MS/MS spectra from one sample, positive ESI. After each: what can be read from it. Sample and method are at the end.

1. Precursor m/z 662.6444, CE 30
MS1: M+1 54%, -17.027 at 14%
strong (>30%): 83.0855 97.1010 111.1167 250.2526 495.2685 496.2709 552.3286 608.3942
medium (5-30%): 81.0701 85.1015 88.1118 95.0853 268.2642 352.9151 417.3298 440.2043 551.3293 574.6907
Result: Ion formula probably C43H84NO3+. tR 1169 s.

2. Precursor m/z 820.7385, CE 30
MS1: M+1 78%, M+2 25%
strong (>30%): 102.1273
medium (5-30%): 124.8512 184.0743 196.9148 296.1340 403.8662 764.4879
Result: Ion formula probably C51H98NO6+. A better scan would help confirm this. tR 1169 s.

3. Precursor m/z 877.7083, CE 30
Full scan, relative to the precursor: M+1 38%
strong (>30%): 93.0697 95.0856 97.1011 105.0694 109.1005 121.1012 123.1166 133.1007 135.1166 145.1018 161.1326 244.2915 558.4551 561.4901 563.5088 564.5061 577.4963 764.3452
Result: Composition C56H94NO6+; not identified further. The selected precursor is its M+1 isotope peak. tR 1169 s.

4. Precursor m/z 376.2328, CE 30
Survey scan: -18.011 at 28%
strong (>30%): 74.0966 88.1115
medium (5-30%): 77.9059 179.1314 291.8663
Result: Ion formula probably C18H34NO7+. A better scan would help confirm this. tR 1169 s.
Annotated peaks: 88.1115 C5H14N+ | 74.0966 C4H12N+

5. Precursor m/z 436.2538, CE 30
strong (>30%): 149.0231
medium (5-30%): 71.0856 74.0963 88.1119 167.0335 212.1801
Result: Fragments with one fitting formula: 88.1119 C5H14N+, 74.0963 C4H12N+, 71.0856 C5H11+. The spectrum may be mixed. tR 1169 s.

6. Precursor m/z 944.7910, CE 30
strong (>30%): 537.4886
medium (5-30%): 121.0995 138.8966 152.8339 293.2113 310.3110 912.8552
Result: A weak lead: HexCer 52:4;O3, C58H107NO9, [M+H-H2O]+. The spectrum may be mixed. tR 1170 s.
Annotated peaks: 537.4886 C37H63NO+• | 293.2113 C18H29O3+

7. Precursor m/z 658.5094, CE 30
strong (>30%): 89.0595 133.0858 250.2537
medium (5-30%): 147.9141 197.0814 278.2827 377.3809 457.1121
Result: Likely formula C33H68O11 ([M+NH4]+, ion C33H72NO11+). A better scan would help confirm this. tR 1170 s.
Structure candidates for C33H68O11 [M+NH4]+, most likely first: C13-Alcohol-10-ethoxylate, CCCCCCCCCCCCCOCCOCCOCCOCCOCCOCCOCCOCCOCCOCCO 18% | something else 82%
Annotated peaks: 197.0814 C10H13O4+ | 133.0858 C6H13O3+ | 89.0595 C4H9O2+

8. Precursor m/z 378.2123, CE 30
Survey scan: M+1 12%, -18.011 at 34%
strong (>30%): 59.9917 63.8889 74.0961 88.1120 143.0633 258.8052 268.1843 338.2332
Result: Ion formula probably C17H32NO8+. A better scan would help confirm this. Some main peaks are unassigned, so the spectrum may be mixed. tR 1170 s.

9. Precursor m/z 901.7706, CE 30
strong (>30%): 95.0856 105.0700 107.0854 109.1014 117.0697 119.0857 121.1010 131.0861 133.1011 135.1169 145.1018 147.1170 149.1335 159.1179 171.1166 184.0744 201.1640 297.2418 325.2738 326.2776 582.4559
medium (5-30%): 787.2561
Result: Fragments with one fitting formula: 171.1166 C13H15+, 135.1169 C10H15+, 133.1011 C10H13+, 121.1010 C9H13+, 119.0857 C9H11+, 117.0697 C9H9+, 107.0854 C8H11+, 105.0700 C8H9+, 95.0856 C7H11+. The spectrum may be mixed. tR 1170 s.

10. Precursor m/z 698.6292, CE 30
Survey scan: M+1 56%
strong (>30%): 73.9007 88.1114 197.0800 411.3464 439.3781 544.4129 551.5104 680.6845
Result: Ion formula probably C42H84NO6+. tR 1170 s.
Annotated peaks: 439.3781 C27H51O4+ | 411.3464 C25H47O4+ | 197.0800 C10H13O4+

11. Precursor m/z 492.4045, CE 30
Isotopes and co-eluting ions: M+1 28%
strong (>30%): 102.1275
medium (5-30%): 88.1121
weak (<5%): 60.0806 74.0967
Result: Ion formula probably C30H54NO4+. tR 1171 s.

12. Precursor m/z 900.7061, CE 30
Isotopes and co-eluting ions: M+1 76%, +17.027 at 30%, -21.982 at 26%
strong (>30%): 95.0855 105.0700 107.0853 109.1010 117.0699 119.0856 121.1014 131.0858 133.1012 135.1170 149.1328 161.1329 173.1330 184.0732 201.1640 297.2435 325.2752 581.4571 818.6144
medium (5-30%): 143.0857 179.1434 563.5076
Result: Fragments with one fitting formula: 143.0857 C11H11+, 135.1170 C10H15+, 133.1012 C10H13+, 119.0856 C9H11+, 117.0699 C9H9+, 109.1010 C8H13+, 107.0853 C8H11+, 105.0700 C8H9+, 95.0855 C7H11+. tR 1171 s.

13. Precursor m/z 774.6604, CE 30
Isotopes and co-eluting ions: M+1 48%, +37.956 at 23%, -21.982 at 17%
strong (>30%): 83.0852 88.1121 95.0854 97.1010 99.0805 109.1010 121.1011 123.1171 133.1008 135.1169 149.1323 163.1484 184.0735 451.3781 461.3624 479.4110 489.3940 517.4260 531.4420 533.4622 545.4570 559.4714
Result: Fragments with one fitting formula: 149.1323 C11H17+, 135.1169 C10H15+, 133.1008 C10H13+, 121.1011 C9H13+, 109.1010 C8H13+, 99.0805 C6H11O+, 97.1010 C7H13+, 95.0854 C7H11+, 88.1121 C5H14N+, 83.0852 C6H11+. tR 1171 s.

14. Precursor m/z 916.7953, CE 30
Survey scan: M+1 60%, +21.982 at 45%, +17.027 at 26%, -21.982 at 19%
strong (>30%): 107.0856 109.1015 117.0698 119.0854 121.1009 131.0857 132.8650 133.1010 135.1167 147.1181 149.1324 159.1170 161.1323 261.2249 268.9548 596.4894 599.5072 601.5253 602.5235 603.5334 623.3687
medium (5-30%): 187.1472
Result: Ion formula probably C57H106NO7+. Class: Glycerolipids. A better scan would help confirm this. tR 1171 s.
Annotated peaks: 603.5334 C39H71O4+ | 187.1472 C14H19+ | 161.1323 C12H17+ | 159.1170 C12H15+ | 149.1324 C11H17+ | 135.1167 C10H15+ | 133.1010 C10H13+ | 131.0857 C10H11+ | 121.1009 C9H13+ | 119.0854 C9H11+ | 117.0698 C9H9+ | 109.1015 C8H13+ | 107.0856 C8H11+

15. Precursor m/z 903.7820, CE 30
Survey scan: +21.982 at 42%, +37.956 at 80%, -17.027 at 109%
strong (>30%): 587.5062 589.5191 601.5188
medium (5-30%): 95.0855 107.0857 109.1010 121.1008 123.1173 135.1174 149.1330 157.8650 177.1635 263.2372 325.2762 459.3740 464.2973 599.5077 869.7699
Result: Ion formula probably C56H104NO7+. tR 1171 s.

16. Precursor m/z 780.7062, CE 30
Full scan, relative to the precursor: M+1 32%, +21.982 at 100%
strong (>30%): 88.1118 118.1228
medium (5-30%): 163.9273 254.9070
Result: Ion formula probably C48H94NO6+. A better scan would help confirm this. tR 1171 s.

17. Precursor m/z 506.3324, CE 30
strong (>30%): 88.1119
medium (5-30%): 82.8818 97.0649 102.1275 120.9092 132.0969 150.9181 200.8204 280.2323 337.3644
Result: Fragments with one fitting formula: 102.1275 C6H16N+, 97.0649 C6H9O+, 88.1119 C5H14N+. Formula candidates: C25H48NO9+, score 0.29. The spectrum may be mixed. tR 1171 s.

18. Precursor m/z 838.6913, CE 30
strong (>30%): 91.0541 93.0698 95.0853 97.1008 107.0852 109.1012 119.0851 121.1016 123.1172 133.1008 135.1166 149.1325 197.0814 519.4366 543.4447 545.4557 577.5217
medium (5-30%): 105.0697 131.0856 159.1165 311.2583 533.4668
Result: Composition C53H92NO6+; not identified further. Class: Glycerolipids. The spectrum may be mixed. tR 1171 s.
Annotated peaks: 577.5217 C40H67NO+• | 545.4557 C35H61O4+ | 311.2583 C19H35O3+ | 197.0814 C10H13O4+ | 159.1165 C12H15+ | 149.1325 C11H17+ | 135.1166 C10H15+ | 133.1008 C10H13+ | 131.0856 C10H11+ | 123.1172 C9H15+ | 121.1016 C9H13+ | 119.0851 C9H11+ | 109.1012 C8H13+ | 107.0852 C8H11+ | 105.0697 C8H9+ | 97.1008 C7H13+ | 95.0853 C7H11+ | 93.0698 C7H9+ | 91.0541 C7H7+

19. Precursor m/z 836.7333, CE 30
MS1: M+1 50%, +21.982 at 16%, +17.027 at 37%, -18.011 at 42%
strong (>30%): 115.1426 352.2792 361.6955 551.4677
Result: Ion formula probably C51H98NO7+. A better scan would help confirm this. tR 1172 s.

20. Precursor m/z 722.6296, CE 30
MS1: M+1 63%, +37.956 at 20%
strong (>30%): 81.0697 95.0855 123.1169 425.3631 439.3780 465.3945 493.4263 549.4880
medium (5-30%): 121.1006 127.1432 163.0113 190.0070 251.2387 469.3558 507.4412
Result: Composition C44H84NO6+; not identified further. Class: Glycerolipids. tR 1172 s.
Annotated peaks: 549.4880 C35H65O4+ | 507.4412 C32H59O4+ | 439.3780 C27H51O4+ | 123.1169 C9H15+ | 121.1006 C9H13+ | 95.0855 C7H11+ | 81.0697 C6H9+

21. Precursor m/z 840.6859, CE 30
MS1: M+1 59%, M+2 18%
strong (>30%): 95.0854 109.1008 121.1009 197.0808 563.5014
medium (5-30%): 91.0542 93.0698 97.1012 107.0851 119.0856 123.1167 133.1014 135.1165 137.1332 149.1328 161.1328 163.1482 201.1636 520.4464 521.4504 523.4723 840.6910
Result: Fragments with one fitting formula: 163.1482 C12H19+, 135.1165 C10H15+, 123.1167 C9H15+, 121.1009 C9H13+, 119.0856 C9H11+, 109.1008 C8H13+, 107.0851 C8H11+, 97.1012 C7H13+, 95.0854 C7H11+, 93.0698 C7H9+, 91.0542 C7H7+. tR 1172 s.

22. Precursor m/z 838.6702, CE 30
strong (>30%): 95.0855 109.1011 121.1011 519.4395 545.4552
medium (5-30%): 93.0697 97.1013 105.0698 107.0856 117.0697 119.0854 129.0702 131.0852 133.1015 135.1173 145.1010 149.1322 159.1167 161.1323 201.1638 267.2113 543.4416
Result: Fragments with one fitting formula: 161.1323 C12H17+, 159.1167 C12H15+, 149.1322 C11H17+, 145.1010 C11H13+, 131.0852 C10H11+, 121.1011 C9H13+, 119.0854 C9H11+, 117.0697 C9H9+, 109.1011 C8H13+, 107.0856 C8H11+, 105.0698 C8H9+, 97.1013 C7H13+, 95.0855 C7H11+, 93.0697 C7H9+. The spectrum may be mixed. tR 1172 s.

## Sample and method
Organism or sample type: Caenorhabditis elegans
Instrument: Thermo Orbitrap ID-X Tribrid
Study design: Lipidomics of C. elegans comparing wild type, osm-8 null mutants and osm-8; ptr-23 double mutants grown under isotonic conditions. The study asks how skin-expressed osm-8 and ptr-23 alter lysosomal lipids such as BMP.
Genotype: wild type
Medium: NGM plates with OP50, 51 mM NaCl
Time: day 1 adult
Material: whole worms (day 1 adults)
Method: positive mode lipidomics, C18
Project: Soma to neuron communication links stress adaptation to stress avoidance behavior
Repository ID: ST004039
